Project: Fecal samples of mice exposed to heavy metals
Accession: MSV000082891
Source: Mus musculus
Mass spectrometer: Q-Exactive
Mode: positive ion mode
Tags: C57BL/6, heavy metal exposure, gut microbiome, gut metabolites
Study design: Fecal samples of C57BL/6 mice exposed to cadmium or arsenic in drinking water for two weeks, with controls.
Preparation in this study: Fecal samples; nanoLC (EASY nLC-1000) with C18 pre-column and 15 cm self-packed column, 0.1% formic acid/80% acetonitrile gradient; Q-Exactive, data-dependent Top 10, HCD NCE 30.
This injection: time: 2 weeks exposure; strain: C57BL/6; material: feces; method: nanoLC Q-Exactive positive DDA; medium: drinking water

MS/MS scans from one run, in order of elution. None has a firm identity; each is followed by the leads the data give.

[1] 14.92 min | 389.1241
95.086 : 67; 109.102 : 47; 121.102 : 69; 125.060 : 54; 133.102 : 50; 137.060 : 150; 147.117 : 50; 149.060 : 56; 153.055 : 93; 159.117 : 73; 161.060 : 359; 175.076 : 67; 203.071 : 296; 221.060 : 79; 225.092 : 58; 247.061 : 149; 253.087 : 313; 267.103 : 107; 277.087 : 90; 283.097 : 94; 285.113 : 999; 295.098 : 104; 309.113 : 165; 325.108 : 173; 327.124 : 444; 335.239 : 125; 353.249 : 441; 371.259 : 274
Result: Likely formula C20H20O8 ([M+H]+, ion C20H21O8+). (p = 0.85).
Peak formulas, by exact mass: 327.124: C19H19O5+ (CH2O3 lost); 325.108: C19H17O5+ (CH2O2 + H2O lost); 309.113: C19H17O4+ (CH4O4 lost); 295.098: C18H15O4+ (C2H6O4 lost); 285.113: C17H17O4+ (C3H4O4 lost); 283.097: C17H15O4+ (C3H6O4 lost); 277.087: C18H13O3+ (C2H8O5 lost); 267.103: C17H15O3+ (C3H6O5 lost); 253.087: C16H13O3+ (C4H8O5 lost); 247.061: C13H11O5+ (C7H10O3 lost); 225.092: C15H13O2+ (C5H8O6 lost); 221.060: C15H9O2+ (C5H12O6 lost); 203.071: C12H11O3+ (C8H10O5 lost); 175.076: C11H11O2+; 161.060: C10H9O2+; 159.117: C12H15+; 153.055: C8H9O3+; 149.060: C9H9O2+; 147.117: C11H15+; 137.060: C8H9O2+; 133.102: C10H13+; 125.060: C7H9O2+; 121.102: C9H13+; 109.102: C8H13+; 95.086: C7H11+
Possible structures for C20H20O8 [M+H]+ (probability): COc1cc(C2OC(O)C3C(c4ccc(O)c(OC)c4)OC(=O)C23)ccc1O, p=0.11; none of these, p=0.89

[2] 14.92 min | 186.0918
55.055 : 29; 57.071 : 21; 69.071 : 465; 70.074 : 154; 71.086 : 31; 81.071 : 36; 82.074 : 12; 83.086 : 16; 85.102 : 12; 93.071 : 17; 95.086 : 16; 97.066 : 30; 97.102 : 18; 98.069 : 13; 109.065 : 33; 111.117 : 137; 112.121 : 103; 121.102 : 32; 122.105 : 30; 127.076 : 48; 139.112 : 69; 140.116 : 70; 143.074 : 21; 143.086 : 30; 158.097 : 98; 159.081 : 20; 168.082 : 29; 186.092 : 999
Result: Ion formula probably C12H12NO+.

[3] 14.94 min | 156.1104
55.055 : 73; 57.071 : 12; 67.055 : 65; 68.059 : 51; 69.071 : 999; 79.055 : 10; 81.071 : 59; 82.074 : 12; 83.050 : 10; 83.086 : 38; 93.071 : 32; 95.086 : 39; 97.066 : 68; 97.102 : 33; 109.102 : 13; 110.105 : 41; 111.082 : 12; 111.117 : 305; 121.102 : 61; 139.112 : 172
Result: Likely formula C9H14O2 ([M+H]+, ion C9H15O2+). The selected precursor is its M+1 isotope peak. (p = 0.72)

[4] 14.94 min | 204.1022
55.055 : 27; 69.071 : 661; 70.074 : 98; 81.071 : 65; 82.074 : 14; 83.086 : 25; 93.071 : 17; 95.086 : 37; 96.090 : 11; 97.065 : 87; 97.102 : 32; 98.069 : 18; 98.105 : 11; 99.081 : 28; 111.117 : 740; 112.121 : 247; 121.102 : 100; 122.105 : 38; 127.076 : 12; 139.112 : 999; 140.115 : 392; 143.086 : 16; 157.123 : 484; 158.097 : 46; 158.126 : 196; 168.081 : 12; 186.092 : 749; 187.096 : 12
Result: Likely formula C12H13NO2 ([M+H]+, ion C12H14NO2+). Much of the strong signal is not assigned to this ion.

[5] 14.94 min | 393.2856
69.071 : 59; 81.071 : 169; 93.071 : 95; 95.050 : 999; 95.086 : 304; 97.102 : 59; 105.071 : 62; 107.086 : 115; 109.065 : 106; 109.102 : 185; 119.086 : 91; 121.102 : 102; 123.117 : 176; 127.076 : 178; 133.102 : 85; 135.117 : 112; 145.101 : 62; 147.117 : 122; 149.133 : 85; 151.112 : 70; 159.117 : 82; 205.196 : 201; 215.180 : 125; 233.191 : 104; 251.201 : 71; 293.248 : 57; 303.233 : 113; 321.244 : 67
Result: Ion formula probably C20H41O7+. Another ion of the same compound would help confirm this. (p = 0.65).
Peak formulas, by exact mass: 321.244: C20H33O3+ (H8O4 lost); 303.233: C20H31O2+ (H10O5 lost); 293.248: C19H33O2+ (CH8O5 lost); 215.180: C16H23+ (C4H18O7 lost); 205.196: C15H25+ (C5H16O7 lost); 159.117: C12H15+; 151.112: C10H15O+; 149.133: C11H17+; 147.117: C11H15+; 145.101: C11H13+; 135.117: C10H15+; 133.102: C10H13+; 127.076: C7H11O2+; 123.117: C9H15+; 121.102: C9H13+; 119.086: C9H11+; 109.102: C8H13+; 109.065: C7H9O+; 107.086: C8H11+; 105.071: C8H9+; 97.102: C7H13+; 95.086: C7H11+; 95.050: C6H7O+; 93.071: C7H9+; 81.071: C6H9+; 69.071: C5H9+

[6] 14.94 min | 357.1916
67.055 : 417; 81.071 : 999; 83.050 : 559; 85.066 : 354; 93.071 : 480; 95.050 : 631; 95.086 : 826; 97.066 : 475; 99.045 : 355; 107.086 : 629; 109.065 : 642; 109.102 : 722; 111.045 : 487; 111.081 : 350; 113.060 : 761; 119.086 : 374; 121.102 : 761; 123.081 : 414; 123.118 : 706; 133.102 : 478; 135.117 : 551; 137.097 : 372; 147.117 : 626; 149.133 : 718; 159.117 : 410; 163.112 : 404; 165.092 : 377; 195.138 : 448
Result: Ion formula probably C18H29O7+. This spectrum alone may not be enough to confirm it. (p = 0.66).
Peak formulas, by exact mass: 195.138: C12H19O2+ (C6H10O5 lost); 165.092: C10H13O2+ (C8H16O5 lost); 163.112: C11H15O+ (C7H14O6 lost); 159.117: C12H15+ (C6H14O7 lost); 149.133: C11H17+; 147.117: C11H15+; 137.097: C9H13O+; 135.117: C10H15+; 133.102: C10H13+; 123.118: C9H15+; 123.081: C8H11O+; 121.102: C9H13+; 119.086: C9H11+; 113.060: C6H9O2+; 111.081: C7H11O+; 111.045: C6H7O2+; 109.102: C8H13+; 109.065: C7H9O+; 107.086: C8H11+; 99.045: C5H7O2+; 97.066: C6H9O+; 95.086: C7H11+; 95.050: C6H7O+; 93.071: C7H9+; 85.066: C5H9O+; 83.050: C5H7O+; 81.071: C6H9+; 67.055: C5H7+

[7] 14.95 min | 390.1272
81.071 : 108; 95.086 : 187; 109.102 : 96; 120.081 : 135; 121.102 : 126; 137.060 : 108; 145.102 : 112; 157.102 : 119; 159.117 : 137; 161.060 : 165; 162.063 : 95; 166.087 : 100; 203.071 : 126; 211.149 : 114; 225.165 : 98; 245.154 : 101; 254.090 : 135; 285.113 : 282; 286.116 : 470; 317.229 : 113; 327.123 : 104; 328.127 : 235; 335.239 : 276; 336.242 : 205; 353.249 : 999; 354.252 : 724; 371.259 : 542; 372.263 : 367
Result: Low-mass fragments fit 159.117 C12H15+, 157.102 C12H13+, 145.102 C11H13+, 121.102 C9H13+, 120.081 C8H10N+, 109.102 C8H13+, 95.086 C7H11+, 81.071 C6H9+.

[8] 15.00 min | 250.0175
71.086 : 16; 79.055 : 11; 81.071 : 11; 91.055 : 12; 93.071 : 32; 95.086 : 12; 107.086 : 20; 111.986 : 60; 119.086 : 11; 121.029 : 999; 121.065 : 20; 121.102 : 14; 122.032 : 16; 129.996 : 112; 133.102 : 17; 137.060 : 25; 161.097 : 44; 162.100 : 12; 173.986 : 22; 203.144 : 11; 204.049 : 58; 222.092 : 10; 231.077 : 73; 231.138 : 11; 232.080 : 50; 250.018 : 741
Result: Tentative formulas, best first: C11H8NO4S+ (score 0.53, explains 43%). The first would be C11H7NO4S as [M+H]+. If C11H8NO4S+: peaks explained: 129.996 C4H4NO2S+, 121.029 C7H5O2+, 111.986 C4H2NOS+.

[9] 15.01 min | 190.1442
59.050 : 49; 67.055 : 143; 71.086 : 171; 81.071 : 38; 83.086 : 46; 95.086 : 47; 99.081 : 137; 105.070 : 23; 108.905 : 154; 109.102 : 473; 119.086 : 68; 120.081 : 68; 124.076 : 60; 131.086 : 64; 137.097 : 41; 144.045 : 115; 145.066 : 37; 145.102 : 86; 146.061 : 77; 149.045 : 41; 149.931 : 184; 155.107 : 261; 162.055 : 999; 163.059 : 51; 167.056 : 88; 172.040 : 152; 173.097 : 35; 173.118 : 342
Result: Likely formula C9H16O3 ([M+NH4]+, ion C9H20NO3+).

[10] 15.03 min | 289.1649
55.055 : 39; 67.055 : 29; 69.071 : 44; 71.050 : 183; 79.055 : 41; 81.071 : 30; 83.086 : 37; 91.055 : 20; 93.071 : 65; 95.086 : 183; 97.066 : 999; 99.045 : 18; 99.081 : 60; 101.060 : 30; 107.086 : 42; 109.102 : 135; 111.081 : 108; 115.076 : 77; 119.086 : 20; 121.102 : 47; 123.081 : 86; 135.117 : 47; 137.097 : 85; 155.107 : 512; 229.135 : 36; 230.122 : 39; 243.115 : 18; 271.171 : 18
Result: Ion formula probably C14H25O6+. (p = 0.86).
Peak formulas, by exact mass: 155.107: C9H15O2+ (C5H10O4 lost); 137.097: C9H13O+ (C5H12O5 lost); 135.117: C10H15+ (C4H10O6 lost); 123.081: C8H11O+ (C6H14O5 lost); 121.102: C9H13+ (C5H12O6 lost); 115.076: C6H11O2+ (C8H14O4 lost); 111.081: C7H11O+ (C7H14O5 lost); 109.102: C8H13+ (C6H12O6 lost); 107.086: C8H11+ (C6H14O6 lost); 99.081: C6H11O+ (C8H14O5 lost); 97.066: C6H9O+ (C8H16O5 lost); 95.086: C7H11+ (C7H14O6 lost); 93.071: C7H9+ (C7H16O6 lost); 79.055: C6H7+; 71.050: C4H7O+; 69.071: C5H9+

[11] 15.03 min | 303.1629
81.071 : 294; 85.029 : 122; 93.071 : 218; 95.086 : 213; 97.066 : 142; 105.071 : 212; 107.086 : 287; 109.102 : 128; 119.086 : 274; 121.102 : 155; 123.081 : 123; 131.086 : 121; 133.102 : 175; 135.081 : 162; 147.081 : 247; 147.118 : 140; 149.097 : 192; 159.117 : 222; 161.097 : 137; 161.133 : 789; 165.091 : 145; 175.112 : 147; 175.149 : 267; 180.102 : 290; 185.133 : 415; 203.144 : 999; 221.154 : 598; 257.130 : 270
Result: Tentative formulas, best first: C15H27O4S+ (score 0.90, explains 90%). The first would be C15H26O4S as [M+H]+. If C15H27O4S+: peaks explained: 221.154 C14H21O2+, 203.144 C14H19O+, 185.133 C14H17+, 175.149 C13H19+, 175.112 C12H15O+, 165.091 C10H13O2+, 161.133 C12H17+, 161.097 C11H13O+, 159.117 C12H15+, 149.097 C10H13O+, 147.118 C11H15+, 147.081 C10H11O+, 135.081 C9H11O+, 133.102 C10H13+, 131.086 C10H11+, 123.081 C8H11O+, 121.102 C9H13+, 119.086 C9H11+, 109.102 C8H13+, 107.086 C8H11+, 105.071 C8H9+, 97.066 C6H9O+, 95.086 C7H11+, 93.071 C7H9+, 85.029 C4H5O2+, 81.071 C6H9+.

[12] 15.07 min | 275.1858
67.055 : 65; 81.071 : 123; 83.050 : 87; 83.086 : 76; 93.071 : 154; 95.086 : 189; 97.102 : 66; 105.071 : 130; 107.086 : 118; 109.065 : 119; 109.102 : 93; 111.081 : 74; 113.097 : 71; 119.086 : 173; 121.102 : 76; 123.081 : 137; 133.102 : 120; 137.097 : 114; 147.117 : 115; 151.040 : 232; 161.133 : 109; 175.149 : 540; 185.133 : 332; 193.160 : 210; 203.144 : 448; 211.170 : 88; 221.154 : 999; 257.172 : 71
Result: [M+H]+ of C14H26O5; a weak lead is 7-hydroxytetradecanedioic acid, O=C(O)CCCCCCC(O)CCCCCC(=O)O or something close to it. (p = 0.51).
Peak formulas, by exact mass: 221.154: C14H21O2+ (3 H2O lost); 211.170: C13H23O2+ (CH2O2 + H2O lost); 203.144: C14H19O+ (H8O4 lost); 193.160: C13H21O+ (CH6O4 lost); 185.133: C14H17+ (H10O5 lost); 175.149: C13H19+ (CH8O5 lost); 161.133: C12H17+ (C2H10O5 lost); 147.117: C11H15+ (C3H12O5 lost); 137.097: C9H13O+ (C5H14O4 lost); 133.102: C10H13+ (C4H14O5 lost); 123.081: C8H11O+ (C6H16O4 lost); 121.102: C9H13+ (C5H14O5 lost); 119.086: C9H11+ (C5H16O5 lost); 113.097: C7H13O+ (C7H14O4 lost); 111.081: C7H11O+ (C7H16O4 lost); 109.102: C8H13+ (C6H14O5 lost); 109.065: C7H9O+ (C7H18O4 lost); 107.086: C8H11+ (C6H16O5 lost); 105.071: C8H9+ (C6H18O5 lost); 97.102: C7H13+ (C7H14O5 lost); 95.086: C7H11+ (C7H16O5 lost); 93.071: C7H9+ (C7H18O5 lost); 83.086: C6H11+ (C8H16O5 lost); 83.050: C5H7O+ (C9H20O4 lost); 81.071: C6H9+ (C8H18O5 lost); 67.055: C5H7+
Possible structures for C14H26O5 [M+H]+ (probability): 7-hydroxytetradecanedioic acid, O=C(O)CCCCCCC(O)CCCCCC(=O)O, p=0.10; 3-hydroxytetradecanedioic acid, O=C(O)CCCCCCCCCCC(O)CC(=O)O, p=0.06; 5-hydroxytetradecanedioic acid, O=C(O)CCCCCCCCC(O)CCCC(=O)O, p=0.05; none of these, p=0.79

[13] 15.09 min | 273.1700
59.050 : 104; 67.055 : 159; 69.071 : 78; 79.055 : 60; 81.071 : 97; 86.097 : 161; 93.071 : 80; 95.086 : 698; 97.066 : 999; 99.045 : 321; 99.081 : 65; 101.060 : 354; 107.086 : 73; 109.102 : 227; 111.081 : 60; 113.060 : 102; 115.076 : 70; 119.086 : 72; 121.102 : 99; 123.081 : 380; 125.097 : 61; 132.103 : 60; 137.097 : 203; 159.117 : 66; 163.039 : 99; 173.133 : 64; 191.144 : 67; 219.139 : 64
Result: Low-mass fragments fit 137.097 C9H13O+, 125.097 C8H13O+, 123.081 C8H11O+, 121.102 C9H13+, 115.076 C6H11O2+, 113.060 C6H9O2+, 111.081 C7H11O+, 109.102 C8H13+, 107.086 C8H11+, 101.060 C5H9O2+, 99.081 C6H11O+, 99.045 C5H7O2+, 97.066 C6H9O+, 95.086 C7H11+, 93.071 C7H9+, 86.097 C5H12N+, 81.071 C6H9+, 79.055 C6H7+, 69.071 C5H9+, 67.055 C5H7+. Commonly read as 86.097 (leucine or isoleucine immonium), though other structures fit.

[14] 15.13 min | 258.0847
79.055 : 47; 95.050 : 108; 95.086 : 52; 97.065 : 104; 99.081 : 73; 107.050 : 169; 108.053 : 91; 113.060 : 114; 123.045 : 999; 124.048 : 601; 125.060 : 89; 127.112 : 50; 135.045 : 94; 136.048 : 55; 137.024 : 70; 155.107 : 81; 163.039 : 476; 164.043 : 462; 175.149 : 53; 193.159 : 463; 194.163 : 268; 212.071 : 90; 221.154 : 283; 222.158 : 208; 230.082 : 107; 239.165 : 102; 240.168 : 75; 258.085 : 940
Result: Composition C15H13O4+; not identified further. The selected precursor is its M+1 isotope peak.

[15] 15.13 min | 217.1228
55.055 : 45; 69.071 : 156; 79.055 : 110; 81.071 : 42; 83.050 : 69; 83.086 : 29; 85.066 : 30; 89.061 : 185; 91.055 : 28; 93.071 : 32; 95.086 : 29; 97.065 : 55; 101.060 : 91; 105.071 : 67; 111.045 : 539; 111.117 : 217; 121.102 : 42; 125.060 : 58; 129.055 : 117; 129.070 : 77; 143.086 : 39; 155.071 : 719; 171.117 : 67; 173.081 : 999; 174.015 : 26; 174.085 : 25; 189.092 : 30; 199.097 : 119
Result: Composition C14H17O2+; not identified further.

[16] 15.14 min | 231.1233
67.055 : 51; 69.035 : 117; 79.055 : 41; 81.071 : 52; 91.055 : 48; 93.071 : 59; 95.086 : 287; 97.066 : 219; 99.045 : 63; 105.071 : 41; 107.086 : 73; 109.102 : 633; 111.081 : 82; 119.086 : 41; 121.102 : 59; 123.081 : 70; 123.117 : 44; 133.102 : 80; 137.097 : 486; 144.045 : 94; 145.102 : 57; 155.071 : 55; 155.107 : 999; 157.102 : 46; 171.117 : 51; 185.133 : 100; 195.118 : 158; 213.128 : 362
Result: Ion formula probably C11H19O5+. (p = 0.63).
Peak formulas, by exact mass: 155.107: C9H15O2+ (C2H4O3 lost); 155.071: C8H11O3+ (C3H8O2 lost); 137.097: C9H13O+ (C2H6O4 lost); 133.102: C10H13+ (CH6O5 lost); 123.117: C9H15+ (C2H4O5 lost); 123.081: C8H11O+ (C3H8O4 lost); 121.102: C9H13+ (C2H6O5 lost); 119.086: C9H11+ (C2H8O5 lost); 111.081: C7H11O+ (C4H8O4 lost); 109.102: C8H13+ (C3H6O5 lost); 107.086: C8H11+ (C3H8O5 lost); 105.071: C8H9+ (C3H10O5 lost); 99.045: C5H7O2+ (C6H12O3 lost); 97.066: C6H9O+ (C5H10O4 lost); 95.086: C7H11+ (C4H8O5 lost); 93.071: C7H9+ (C4H10O5 lost); 91.055: C7H7+ (C4H12O5 lost); 81.071: C6H9+ (C5H10O5 lost); 79.055: C6H7+ (C5H12O5 lost); 69.035: C4H5O+ (C7H14O4 lost); 67.055: C5H7+ (C6H12O5 lost)

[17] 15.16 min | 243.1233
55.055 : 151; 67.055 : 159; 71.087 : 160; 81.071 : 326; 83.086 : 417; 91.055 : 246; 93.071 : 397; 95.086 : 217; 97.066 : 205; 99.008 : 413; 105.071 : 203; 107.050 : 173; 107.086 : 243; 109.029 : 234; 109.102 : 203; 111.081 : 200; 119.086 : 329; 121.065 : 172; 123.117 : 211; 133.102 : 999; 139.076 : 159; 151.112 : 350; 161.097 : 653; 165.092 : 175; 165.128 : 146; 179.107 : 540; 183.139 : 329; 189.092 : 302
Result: Tentatively the lipid FA 12:3;O3 (C12H18O5, [M+H]+). (p = 0.54).
Peak formulas, by exact mass: 189.092: C12H13O2+ (3 H2O lost); 179.107: C11H15O2+ (CH2O2 + H2O lost); 165.128: C11H17O+ (CH2O4 lost); 165.092: C10H13O2+ (C2H6O3 lost); 161.097: C11H13O+ (CH6O4 lost); 151.112: C10H15O+ (C2H4O4 lost); 139.076: C8H11O2+ (C4H8O3 lost); 133.102: C10H13+ (C2H6O5 lost); 123.117: C9H15+ (C3H4O5 lost); 121.065: C8H9O+ (C4H10O4 lost); 119.086: C9H11+ (C3H8O5 lost); 111.081: C7H11O+ (C5H8O4 lost); 109.102: C8H13+ (C4H6O5 lost); 109.029: C6H5O2+ (C6H14O3 lost); 107.086: C8H11+ (C4H8O5 lost); 107.050: C7H7O+ (C5H12O4 lost); 105.071: C8H9+ (C4H10O5 lost); 99.008: C4H3O3+ (C8H16O2 lost); 97.066: C6H9O+ (C6H10O4 lost); 95.086: C7H11+ (C5H8O5 lost); 93.071: C7H9+ (C5H10O5 lost); 91.055: C7H7+ (C5H12O5 lost); 83.086: C6H11+ (C6H8O5 lost); 81.071: C6H9+ (C6H10O5 lost); 71.087: C5H11+ (C7H8O5 lost); 67.055: C5H7+ (C7H12O5 lost); 55.055: C4H7+ (C8H12O5 lost)

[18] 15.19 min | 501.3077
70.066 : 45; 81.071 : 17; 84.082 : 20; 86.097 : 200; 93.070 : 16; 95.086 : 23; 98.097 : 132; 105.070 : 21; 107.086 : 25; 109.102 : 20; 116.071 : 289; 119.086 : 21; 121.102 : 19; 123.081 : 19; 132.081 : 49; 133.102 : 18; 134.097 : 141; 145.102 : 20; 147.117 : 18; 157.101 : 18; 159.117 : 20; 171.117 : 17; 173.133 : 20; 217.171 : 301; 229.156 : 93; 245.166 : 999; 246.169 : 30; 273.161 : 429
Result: Low-mass fragments fit 134.097 C9H12N+, 116.071 C5H10NO2+, 98.097 C6H12N+, 86.097 C5H12N+. Commonly read as 86.097 (leucine or isoleucine immonium), though other structures fit. Tentative formulas, best first: C27H41N4O5+ (score 0.14, explains 95%).

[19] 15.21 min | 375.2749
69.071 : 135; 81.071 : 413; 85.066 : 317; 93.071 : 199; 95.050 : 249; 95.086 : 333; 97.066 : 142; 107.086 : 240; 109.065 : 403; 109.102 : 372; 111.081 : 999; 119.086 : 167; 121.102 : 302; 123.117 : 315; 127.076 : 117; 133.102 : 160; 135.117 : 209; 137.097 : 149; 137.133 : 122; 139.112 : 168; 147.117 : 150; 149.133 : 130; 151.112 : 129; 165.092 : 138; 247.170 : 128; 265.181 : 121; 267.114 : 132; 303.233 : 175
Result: Tentative formulas, best first: C20H39O6+ (score 0.87, explains 100%). The first would be C20H38O6 as [M+H]+. If C20H39O6+: fragment formulas: 303.233 C20H31O2+, 165.092 C10H13O2+, 151.112 C10H15O+, 149.133 C11H17+, 147.117 C11H15+, 139.112 C9H15O+, 137.133 C10H17+, 137.097 C9H13O+, 135.117 C10H15+, 133.102 C10H13+, 127.076 C7H11O2+, 123.117 C9H15+, 121.102 C9H13+, 119.086 C9H11+, 111.081 C7H11O+, 109.102 C8H13+, 109.065 C7H9O+, 107.086 C8H11+, 97.066 C6H9O+, 95.086 C7H11+, 95.050 C6H7O+, 93.071 C7H9+, 85.066 C5H9O+, 81.071 C6H9+, 69.071 C5H9+. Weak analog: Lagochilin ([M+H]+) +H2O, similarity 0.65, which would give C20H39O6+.
